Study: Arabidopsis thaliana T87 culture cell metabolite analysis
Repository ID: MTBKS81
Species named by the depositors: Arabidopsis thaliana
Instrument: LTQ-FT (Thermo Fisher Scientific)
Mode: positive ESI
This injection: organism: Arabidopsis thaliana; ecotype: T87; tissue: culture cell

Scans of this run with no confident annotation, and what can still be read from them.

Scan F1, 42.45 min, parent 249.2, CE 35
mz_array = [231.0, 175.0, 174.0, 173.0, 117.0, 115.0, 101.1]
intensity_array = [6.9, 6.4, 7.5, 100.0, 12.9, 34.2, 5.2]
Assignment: Tentative composition C13H29O4+. This spectrum alone may not be enough to confirm it.

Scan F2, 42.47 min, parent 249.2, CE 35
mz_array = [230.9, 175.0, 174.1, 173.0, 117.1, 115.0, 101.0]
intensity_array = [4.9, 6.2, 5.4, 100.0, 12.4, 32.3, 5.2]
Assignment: Tentative composition C13H29O4+. This spectrum alone may not be enough to confirm it.

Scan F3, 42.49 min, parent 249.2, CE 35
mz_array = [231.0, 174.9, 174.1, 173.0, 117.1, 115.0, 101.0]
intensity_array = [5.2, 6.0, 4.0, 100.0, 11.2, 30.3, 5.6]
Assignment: Tentative composition C13H29O4+. This spectrum alone may not be enough to confirm it.

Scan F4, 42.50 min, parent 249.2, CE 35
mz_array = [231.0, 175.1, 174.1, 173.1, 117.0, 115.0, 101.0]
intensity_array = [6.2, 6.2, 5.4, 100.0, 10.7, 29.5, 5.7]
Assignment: Tentative composition C13H29O4+. This spectrum alone may not be enough to confirm it.

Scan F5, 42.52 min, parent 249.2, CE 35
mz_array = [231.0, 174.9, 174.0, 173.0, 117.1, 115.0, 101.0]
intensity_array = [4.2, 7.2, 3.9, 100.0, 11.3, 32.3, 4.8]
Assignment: Tentative composition C13H29O4+. This spectrum alone may not be enough to confirm it.

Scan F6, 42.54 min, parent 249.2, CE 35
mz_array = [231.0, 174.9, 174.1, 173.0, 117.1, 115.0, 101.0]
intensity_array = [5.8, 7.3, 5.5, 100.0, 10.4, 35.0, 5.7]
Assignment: Tentative composition C13H29O4+. This spectrum alone may not be enough to confirm it.

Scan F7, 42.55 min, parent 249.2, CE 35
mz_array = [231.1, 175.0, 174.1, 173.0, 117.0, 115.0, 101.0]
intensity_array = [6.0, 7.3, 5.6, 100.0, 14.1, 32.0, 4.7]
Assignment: Tentative composition C13H29O4+. This spectrum alone may not be enough to confirm it.

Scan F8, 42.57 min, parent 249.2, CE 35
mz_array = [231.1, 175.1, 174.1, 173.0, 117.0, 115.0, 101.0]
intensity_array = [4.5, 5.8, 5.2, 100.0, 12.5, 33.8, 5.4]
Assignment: Tentative composition C13H29O4+. This spectrum alone may not be enough to confirm it.

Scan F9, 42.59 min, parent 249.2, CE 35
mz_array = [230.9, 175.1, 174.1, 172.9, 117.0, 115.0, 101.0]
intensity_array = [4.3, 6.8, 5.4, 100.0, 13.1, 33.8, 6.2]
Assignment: Tentative composition C13H29O4+. This spectrum alone may not be enough to confirm it.

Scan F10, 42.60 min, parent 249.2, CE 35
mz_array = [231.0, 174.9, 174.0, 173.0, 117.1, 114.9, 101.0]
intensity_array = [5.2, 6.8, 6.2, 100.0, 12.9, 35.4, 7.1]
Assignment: Tentative composition C13H29O4+. This spectrum alone may not be enough to confirm it.

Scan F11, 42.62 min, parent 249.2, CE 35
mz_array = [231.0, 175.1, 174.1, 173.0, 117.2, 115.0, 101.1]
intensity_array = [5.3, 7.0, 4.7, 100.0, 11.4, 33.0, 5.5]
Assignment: Tentative composition C13H29O4+. This spectrum alone may not be enough to confirm it.

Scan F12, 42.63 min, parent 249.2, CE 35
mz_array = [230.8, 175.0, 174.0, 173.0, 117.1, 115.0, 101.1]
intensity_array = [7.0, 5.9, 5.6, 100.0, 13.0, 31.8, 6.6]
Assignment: Tentative composition C13H29O4+. This spectrum alone may not be enough to confirm it.

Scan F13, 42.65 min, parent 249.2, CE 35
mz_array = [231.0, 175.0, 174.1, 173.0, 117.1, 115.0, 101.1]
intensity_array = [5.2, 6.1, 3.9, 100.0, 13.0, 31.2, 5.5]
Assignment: Tentative composition C13H29O4+. This spectrum alone may not be enough to confirm it.

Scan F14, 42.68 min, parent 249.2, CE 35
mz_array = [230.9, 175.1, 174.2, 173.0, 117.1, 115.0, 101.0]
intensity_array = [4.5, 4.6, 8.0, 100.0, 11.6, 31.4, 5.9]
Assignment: Tentative composition C13H29O4+. This spectrum alone may not be enough to confirm it.

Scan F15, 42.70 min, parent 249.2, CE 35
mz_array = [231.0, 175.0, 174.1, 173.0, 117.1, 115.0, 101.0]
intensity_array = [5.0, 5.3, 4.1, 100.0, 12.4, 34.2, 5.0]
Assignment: Tentative composition C13H29O4+. This spectrum alone may not be enough to confirm it.

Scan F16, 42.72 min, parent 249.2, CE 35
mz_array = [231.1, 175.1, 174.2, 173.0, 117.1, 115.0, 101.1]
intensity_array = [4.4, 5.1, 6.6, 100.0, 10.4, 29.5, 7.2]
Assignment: Tentative composition C13H29O4+. This spectrum alone may not be enough to confirm it.

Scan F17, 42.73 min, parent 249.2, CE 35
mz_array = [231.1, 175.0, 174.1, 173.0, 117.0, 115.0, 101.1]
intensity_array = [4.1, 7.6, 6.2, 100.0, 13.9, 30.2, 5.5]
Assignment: Tentative composition C13H29O4+. This spectrum alone may not be enough to confirm it.

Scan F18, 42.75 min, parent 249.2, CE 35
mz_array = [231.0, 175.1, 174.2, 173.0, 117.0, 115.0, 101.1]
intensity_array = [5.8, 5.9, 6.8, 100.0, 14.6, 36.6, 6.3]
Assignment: Tentative composition C13H29O4+. This spectrum alone may not be enough to confirm it.

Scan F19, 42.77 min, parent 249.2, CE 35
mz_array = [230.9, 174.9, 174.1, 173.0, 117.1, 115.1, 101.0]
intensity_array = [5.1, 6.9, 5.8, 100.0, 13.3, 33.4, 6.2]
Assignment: Tentative composition C13H29O4+. This spectrum alone may not be enough to confirm it.

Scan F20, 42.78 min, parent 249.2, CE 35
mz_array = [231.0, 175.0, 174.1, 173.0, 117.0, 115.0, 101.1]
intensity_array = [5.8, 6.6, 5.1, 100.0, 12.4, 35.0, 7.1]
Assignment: Tentative composition C13H29O4+. This spectrum alone may not be enough to confirm it.

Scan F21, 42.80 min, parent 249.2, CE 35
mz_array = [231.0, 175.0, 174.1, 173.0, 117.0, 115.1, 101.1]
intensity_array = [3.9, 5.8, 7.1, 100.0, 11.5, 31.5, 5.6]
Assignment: Tentative composition C13H29O4+. This spectrum alone may not be enough to confirm it.

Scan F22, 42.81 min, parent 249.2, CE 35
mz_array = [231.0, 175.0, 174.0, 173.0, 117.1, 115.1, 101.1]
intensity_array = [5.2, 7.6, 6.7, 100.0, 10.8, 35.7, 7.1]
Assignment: Tentative composition C13H29O4+. This spectrum alone may not be enough to confirm it.

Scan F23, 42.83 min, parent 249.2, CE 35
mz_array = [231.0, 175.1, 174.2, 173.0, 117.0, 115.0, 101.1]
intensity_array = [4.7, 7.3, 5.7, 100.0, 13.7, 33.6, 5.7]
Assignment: Tentative composition C13H29O4+. This spectrum alone may not be enough to confirm it.

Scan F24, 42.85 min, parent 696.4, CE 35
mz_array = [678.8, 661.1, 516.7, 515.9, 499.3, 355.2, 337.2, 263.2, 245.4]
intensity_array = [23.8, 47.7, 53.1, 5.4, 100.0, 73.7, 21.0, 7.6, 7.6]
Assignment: Tentative composition C37H59N3NaO8+. This spectrum alone may not be enough to confirm it.
Possible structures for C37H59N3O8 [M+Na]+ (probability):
- Fusaristatin B, C=C1NC(=O)C(C)C(CCC(C)C(=O)C=CC(C)=CCCC(C)CCCCCC)OC(=O)C(CCCC(=O)O)NC(=O)C(C)CNC1=O (0.31)
- something else (0.69)

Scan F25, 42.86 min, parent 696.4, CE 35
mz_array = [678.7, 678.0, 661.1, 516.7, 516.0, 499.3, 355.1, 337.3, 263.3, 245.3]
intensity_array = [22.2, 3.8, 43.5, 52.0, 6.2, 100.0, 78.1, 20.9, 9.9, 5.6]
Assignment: Tentative composition C37H59N3NaO8+. This spectrum alone may not be enough to confirm it.
Possible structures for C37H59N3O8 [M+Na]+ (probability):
- Fusaristatin B, C=C1NC(=O)C(C)C(CCC(C)C(=O)C=CC(C)=CCCC(C)CCCCCC)OC(=O)C(CCCC(=O)O)NC(=O)C(C)CNC1=O (0.31)
- something else (0.69)

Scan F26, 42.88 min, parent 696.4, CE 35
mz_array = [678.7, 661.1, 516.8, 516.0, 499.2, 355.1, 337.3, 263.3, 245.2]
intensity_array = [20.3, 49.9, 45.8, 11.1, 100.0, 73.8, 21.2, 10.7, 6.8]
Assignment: Tentative composition C37H59N3NaO8+. This spectrum alone may not be enough to confirm it.
Possible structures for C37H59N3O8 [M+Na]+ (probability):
- Fusaristatin B, C=C1NC(=O)C(C)C(CCC(C)C(=O)C=CC(C)=CCCC(C)CCCCCC)OC(=O)C(CCCC(=O)O)NC(=O)C(C)CNC1=O (0.22)
- something else (0.78)

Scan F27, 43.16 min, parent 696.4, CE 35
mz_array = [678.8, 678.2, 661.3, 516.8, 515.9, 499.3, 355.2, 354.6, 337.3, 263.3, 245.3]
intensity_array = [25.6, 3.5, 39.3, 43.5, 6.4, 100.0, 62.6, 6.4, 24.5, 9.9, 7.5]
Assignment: Tentative composition C37H59N3NaO8+. This spectrum alone may not be enough to confirm it.
Possible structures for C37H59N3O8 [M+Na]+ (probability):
- Fusaristatin B, C=C1NC(=O)C(C)C(CCC(C)C(=O)C=CC(C)=CCCC(C)CCCCCC)OC(=O)C(CCCC(=O)O)NC(=O)C(C)CNC1=O (0.31)
- something else (0.69)

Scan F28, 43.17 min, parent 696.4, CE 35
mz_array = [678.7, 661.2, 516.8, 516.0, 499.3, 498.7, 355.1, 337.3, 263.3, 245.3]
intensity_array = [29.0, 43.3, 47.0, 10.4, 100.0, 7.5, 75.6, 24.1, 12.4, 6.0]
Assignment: Tentative composition C37H59N3NaO8+. This spectrum alone may not be enough to confirm it.
Possible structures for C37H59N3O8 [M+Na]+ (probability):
- Fusaristatin B, C=C1NC(=O)C(C)C(CCC(C)C(=O)C=CC(C)=CCCC(C)CCCCCC)OC(=O)C(CCCC(=O)O)NC(=O)C(C)CNC1=O (0.22)
- something else (0.78)

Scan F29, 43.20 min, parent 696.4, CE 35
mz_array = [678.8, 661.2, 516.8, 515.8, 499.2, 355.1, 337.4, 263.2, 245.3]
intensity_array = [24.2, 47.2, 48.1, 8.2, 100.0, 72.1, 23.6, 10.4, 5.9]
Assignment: Tentative composition C37H59N3NaO8+. This spectrum alone may not be enough to confirm it.
Possible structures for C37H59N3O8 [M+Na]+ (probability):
- Fusaristatin B, C=C1NC(=O)C(C)C(CCC(C)C(=O)C=CC(C)=CCCC(C)CCCCCC)OC(=O)C(CCCC(=O)O)NC(=O)C(C)CNC1=O (0.26)
- something else (0.74)
